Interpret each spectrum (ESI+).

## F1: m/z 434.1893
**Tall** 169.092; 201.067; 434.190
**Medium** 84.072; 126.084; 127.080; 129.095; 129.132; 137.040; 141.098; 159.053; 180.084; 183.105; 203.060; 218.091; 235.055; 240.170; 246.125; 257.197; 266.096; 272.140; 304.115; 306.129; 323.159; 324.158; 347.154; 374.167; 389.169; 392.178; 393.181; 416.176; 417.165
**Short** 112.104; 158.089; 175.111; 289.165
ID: Mass differences fit C2H2O to 392.178, C2H4O2 to 374.167. Retention 72 s.

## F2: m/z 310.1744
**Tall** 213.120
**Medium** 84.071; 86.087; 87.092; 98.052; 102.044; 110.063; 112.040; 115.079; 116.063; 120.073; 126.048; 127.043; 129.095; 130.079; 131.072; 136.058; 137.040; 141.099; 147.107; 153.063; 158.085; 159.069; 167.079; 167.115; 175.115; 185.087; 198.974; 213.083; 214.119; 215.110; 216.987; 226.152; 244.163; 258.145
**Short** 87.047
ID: Tentative composition C15H24N3O4+. A better scan would help confirm this. Much of the strong signal is not assigned to this ion. Retention 69 s.

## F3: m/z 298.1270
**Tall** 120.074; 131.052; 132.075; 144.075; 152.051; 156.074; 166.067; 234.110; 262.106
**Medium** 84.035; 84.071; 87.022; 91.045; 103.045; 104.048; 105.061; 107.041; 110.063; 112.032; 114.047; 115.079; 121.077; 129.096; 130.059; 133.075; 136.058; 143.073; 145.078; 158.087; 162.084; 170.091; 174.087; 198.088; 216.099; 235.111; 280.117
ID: Mass differences fit H2O to 280.117, 2 H2O to 262.106. Low-mass fragments fit 174.087 C6H12N3O3+. Retention 97 s.

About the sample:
Species: Kyphosus hawaiiensis
Instrument: maXis
Preparation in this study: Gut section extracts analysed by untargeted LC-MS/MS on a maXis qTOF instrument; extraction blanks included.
Material: gut (foregut or midgut)
Setting: wild-caught
Treatment: wild diet
Data set: Kyphosid gut samples from Kona monodiet trials Feb 2020
